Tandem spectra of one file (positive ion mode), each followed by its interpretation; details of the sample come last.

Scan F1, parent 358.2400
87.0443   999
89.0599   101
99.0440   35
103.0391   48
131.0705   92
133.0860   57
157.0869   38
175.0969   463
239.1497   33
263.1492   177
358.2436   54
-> By mass alone: 131.0705 C6H11O3+, 89.0599 C4H9O2+, 87.0443 C4H7O2+. Formula: undetermined. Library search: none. Retention time: 184 s.

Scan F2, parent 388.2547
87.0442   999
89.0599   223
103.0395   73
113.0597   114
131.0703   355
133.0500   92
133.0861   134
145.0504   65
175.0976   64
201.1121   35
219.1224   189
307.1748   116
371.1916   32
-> [M+NH4]+ of C16H34O9; a weak lead is Octaethylene glycol, OCCOCCOCCOCCOCCOCCOCCOCCO or something close to it. Class: Organooxygen compounds. Retention time: 185 s.
Chance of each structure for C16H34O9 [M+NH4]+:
Octaethylene glycol, OCCOCCOCCOCCOCCOCCOCCOCCO (32%)
not listed (68%)
Fragment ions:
87.0442 = C4H7O2+
89.0599 = C4H9O2+
103.0395 = C4H7O3+
113.0597 = C6H9O2+
131.0703 = C6H11O3+
133.0500 = C5H9O4+
145.0504 = C6H9O4+
175.0976 = C8H15O4+
307.1748 = C14H27O7+ loss of C2H11NO2

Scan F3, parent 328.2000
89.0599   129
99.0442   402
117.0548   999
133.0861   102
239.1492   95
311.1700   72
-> By mass alone: 117.0548 C5H9O3+, 99.0442 C5H7O2+, 89.0599 C4H9O2+. Ranked ion formulas (unconfirmed): C14H31KN3O3+ (72% of fragment height). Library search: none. Retention time: 187 s.

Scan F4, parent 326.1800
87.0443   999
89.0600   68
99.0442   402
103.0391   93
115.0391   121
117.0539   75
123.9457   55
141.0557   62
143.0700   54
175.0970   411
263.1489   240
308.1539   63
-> Likely formula C13H24O8 ([M+NH4]+, ion C13H28NO8+). Retention time: 187 s.
Fragment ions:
87.0443 = C4H7O2+
89.0600 = C4H9O2+
99.0442 = C5H7O2+
103.0391 = C4H7O3+
115.0391 = C5H7O3+
117.0539 = C5H9O3+
141.0557 = C7H9O3+
143.0700 = C7H11O3+
175.0970 = C8H15O4+
263.1489 = C12H23O6+ loss of CH5NO2

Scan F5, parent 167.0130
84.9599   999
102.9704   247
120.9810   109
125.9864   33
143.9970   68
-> Likely inorganic or metal-containing ion. Retention time: 188 s.

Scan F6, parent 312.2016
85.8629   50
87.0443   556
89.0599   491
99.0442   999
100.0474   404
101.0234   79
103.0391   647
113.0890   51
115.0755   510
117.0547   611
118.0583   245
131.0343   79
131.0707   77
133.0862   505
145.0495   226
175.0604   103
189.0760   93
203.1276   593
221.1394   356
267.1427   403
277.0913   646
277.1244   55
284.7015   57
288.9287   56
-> Likely formula C13H26O7 ([M+NH4]+, ion C13H30NO7+). A better scan would help confirm this. Retention time: 188 s.
Fragment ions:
87.0443 = C4H7O2+
89.0599 = C4H9O2+
99.0442 = C5H7O2+
101.0234 = C4H5O3+
103.0391 = C4H7O3+
115.0755 = C6H11O2+
117.0547 = C5H9O3+
131.0343 = C5H7O4+
131.0707 = C6H11O3+
145.0495 = C6H9O4+
203.1276 = C10H19O4+
221.1394 = C10H21O5+ loss of C3H9NO2

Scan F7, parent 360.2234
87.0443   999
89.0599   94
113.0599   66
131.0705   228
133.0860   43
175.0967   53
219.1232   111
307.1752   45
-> Best ion formula, uncertain: C14H34NO9+. This ion alone may not settle the call. Retention time: 189 s.
Fragment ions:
87.0443 = C4H7O2+
89.0599 = C4H9O2+
113.0599 = C6H9O2+
131.0705 = C6H11O3+
175.0967 = C8H15O4+
307.1752 = C14H27O7+ loss of 2 H2O + NH3

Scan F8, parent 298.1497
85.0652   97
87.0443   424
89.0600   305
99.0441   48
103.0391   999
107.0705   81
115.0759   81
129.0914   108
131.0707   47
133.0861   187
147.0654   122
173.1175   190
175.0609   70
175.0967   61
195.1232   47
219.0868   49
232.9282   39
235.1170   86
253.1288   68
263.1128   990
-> Best ion formula, uncertain: C11H24NO8+. Retention time: 189 s.
Fragment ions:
85.0652 = C5H9O+
87.0443 = C4H7O2+
89.0600 = C4H9O2+
99.0441 = C5H7O2+
103.0391 = C4H7O3+
107.0705 = C4H11O3+
115.0759 = C6H11O2+
129.0914 = C7H13O2+
131.0707 = C6H11O3+
147.0654 = C6H11O4+
173.1175 = C9H17O3+
175.0967 = C8H15O4+
195.1232 = C8H19O5+
219.0868 = C9H15O6+ loss of C2H9NO2
235.1170 = C10H19O6+ loss of CH5NO2
253.1288 = C10H21O7+ loss of CH3NO
263.1128 = C11H19O7+ loss of H2O + NH3

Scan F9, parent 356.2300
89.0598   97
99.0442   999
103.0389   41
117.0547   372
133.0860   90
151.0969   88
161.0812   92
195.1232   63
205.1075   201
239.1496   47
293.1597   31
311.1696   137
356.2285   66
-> By mass alone: 151.0969 C6H15O4+, 117.0547 C5H9O3+, 99.0442 C5H7O2+, 89.0598 C4H9O2+. Formula: undetermined. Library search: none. Retention time: 192 s.

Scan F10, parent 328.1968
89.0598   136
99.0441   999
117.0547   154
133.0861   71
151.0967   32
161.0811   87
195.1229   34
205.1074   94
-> Tentatively O=C(O)CCOCCOCCOCCOCCOCCO (C13H26O8, [M+NH4]+). Class: Carboxylic acids and derivatives. Retention time: 192 s.
Chance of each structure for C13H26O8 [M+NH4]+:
O=C(O)CCOCCOCCOCCOCCOCCO (58%)
not listed (42%)
Fragment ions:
89.0598 = C4H9O2+
99.0441 = C5H7O2+
117.0547 = C5H9O3+
161.0811 = C7H13O4+

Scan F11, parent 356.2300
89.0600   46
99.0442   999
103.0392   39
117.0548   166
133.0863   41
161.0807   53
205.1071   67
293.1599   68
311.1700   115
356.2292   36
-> By mass alone: 117.0548 C5H9O3+, 99.0442 C5H7O2+. Formula: undetermined. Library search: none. Retention time: 198 s.

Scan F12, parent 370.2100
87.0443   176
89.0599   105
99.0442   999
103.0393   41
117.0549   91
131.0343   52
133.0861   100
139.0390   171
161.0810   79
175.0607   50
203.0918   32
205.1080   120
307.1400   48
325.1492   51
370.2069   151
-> By mass alone: 161.0810 C7H13O4+, 139.0390 C7H7O3+, 131.0343 C5H7O4+, 117.0549 C5H9O3+, 99.0442 C5H7O2+, 89.0599 C4H9O2+, 87.0443 C4H7O2+. Formula: undetermined. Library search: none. Retention time: 198 s.

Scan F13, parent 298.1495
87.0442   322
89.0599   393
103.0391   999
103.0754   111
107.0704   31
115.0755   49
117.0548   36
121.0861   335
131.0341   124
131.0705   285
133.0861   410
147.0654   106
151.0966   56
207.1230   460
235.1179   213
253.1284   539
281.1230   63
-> Likely formula C11H20O8 ([M+NH4]+, ion C11H24NO8+). Class: Carboxylic acids and derivatives. A better scan would help confirm this. Retention time: 201 s.
Chance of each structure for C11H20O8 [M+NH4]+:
COC(=O)COCCOCCOCCOCC(=O)O (45%)
not listed (55%)
Fragment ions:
87.0442 = C4H7O2+
89.0599 = C4H9O2+
103.0391 = C4H7O3+
103.0754 = C5H11O2+
115.0755 = C6H11O2+
121.0861 = C5H13O3+
131.0341 = C5H7O4+
131.0705 = C6H11O3+
147.0654 = C6H11O4+
151.0966 = C6H15O4+
207.1230 = C9H19O5+ loss of C2H5NO3
235.1179 = C10H19O6+ loss of CH5NO2
253.1284 = C10H21O7+ loss of CH3NO
281.1230 = C11H21O8+ loss of NH3

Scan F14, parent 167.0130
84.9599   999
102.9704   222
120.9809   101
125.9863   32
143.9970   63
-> Likely inorganic or metal-containing ion. Retention time: 201 s.

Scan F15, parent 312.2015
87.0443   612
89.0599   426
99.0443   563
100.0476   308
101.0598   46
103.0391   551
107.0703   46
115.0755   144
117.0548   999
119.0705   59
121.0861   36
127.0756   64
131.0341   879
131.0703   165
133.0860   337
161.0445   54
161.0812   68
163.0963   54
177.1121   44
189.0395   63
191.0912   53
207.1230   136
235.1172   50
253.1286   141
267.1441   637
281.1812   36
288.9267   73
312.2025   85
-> Likely formula C13H26O7 ([M+NH4]+, ion C13H30NO7+). A better scan would help confirm this. Retention time: 201 s.
Chance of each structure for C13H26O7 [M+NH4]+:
CCOCCOCCOCCOCCOCC(=O)OC (10%)
not listed (90%)
Fragment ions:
87.0443 = C4H7O2+
89.0599 = C4H9O2+
99.0443 = C5H7O2+
101.0598 = C5H9O2+
103.0391 = C4H7O3+
107.0703 = C4H11O3+
115.0755 = C6H11O2+
117.0548 = C5H9O3+
119.0705 = C5H11O3+
127.0756 = C7H11O2+
131.0341 = C5H7O4+
131.0703 = C6H11O3+
161.0445 = C6H9O5+
161.0812 = C7H13O4+
163.0963 = C7H15O4+
207.1230 = C9H19O5+
235.1172 = C10H19O6+ loss of C3H11NO
253.1286 = C10H21O7+ loss of C3H9N
267.1441 = C11H23O7+ loss of C2H7N
312.2025 = precursor

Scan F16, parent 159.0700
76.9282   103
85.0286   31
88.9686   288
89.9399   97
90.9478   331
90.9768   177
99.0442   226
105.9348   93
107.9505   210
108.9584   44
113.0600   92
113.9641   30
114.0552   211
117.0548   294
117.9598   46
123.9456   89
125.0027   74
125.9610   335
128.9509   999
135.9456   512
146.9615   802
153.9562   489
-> Likely inorganic or metal-containing ion. A better scan would help confirm this. Retention time: 204 s.

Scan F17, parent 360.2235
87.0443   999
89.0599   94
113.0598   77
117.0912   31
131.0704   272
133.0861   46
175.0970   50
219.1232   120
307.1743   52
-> By mass alone: 131.0704 C6H11O3+, 113.0598 C6H9O2+, 89.0599 C4H9O2+, 87.0443 C4H7O2+. Formula: undetermined. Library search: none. Retention time: 205 s.

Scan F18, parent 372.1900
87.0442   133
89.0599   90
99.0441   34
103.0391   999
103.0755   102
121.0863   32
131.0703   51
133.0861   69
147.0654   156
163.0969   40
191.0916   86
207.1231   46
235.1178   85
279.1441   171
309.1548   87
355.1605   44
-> By mass alone: 147.0654 C6H11O4+, 131.0703 C6H11O3+, 103.0755 C5H11O2+, 103.0391 C4H7O3+, 89.0599 C4H9O2+, 87.0442 C4H7O2+. Ranked ion formulas (unconfirmed): C18H27N3NaO4+ (91% of fragment height). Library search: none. Retention time: 207 s.

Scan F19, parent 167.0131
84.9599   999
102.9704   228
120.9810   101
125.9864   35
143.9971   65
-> Likely inorganic or metal-containing ion. Retention time: 207 s.

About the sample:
Source given for the study: environmental samples
MS platform: Q Exactive
Sample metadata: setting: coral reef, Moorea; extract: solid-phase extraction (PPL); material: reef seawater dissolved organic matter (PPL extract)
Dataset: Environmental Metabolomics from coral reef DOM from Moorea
